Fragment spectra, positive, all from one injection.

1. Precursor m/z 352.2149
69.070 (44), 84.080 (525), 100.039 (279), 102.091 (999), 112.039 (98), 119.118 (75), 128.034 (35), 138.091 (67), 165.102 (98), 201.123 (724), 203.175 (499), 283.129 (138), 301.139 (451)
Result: Low-mass fragments fit 119.118 C5H15N2O+, 112.039 C5H6NO2+, 100.039 C4H6NO2+, 84.080 C5H10N+. Often a marker: 84.080 (lysine or pipecolate immonium); isomers are possible. No confident formula. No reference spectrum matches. Observed at 7.2 min.

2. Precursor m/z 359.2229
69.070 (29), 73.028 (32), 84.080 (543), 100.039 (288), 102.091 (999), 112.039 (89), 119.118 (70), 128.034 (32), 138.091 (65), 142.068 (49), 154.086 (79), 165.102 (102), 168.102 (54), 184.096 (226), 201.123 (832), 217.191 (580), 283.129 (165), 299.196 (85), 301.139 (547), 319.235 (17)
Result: Low-mass fragments fit 119.118 C5H15N2O+, 112.039 C5H6NO2+, 100.039 C4H6NO2+, 84.080 C5H10N+. Often a marker: 84.080 (lysine or pipecolate immonium); isomers are possible. No confident formula. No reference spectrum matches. Observed at 7.8 min.

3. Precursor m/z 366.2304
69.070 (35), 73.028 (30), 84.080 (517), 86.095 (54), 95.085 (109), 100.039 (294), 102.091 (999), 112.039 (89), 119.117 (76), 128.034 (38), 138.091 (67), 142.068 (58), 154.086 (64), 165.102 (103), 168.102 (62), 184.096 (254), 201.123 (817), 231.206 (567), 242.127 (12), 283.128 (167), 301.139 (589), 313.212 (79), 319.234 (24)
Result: Low-mass fragments fit 119.117 C5H15N2O+, 112.039 C5H6NO2+, 100.039 C4H6NO2+, 95.085 C7H11+, 86.095 C5H12N+, 84.080 C5H10N+. Often a marker: 84.080 (lysine or pipecolate immonium); isomers are possible. No confident formula. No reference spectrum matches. Observed at 8.2 min.

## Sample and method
Organism: Pleionea
Mass spectrometer: impact II
Study design: Bacteria isolated from Scleractinia corals were cultured on agar or in broth and extracted, either wet or lyophilized. Extracts were tested for activity against pathogenic Vibrio, relevant to Stony Coral Tissue Loss Disease. Media, solvent and LC-MS blanks are included.
Medium: agar
Strain: CnH1-48
Extract: Lyophilized
Project: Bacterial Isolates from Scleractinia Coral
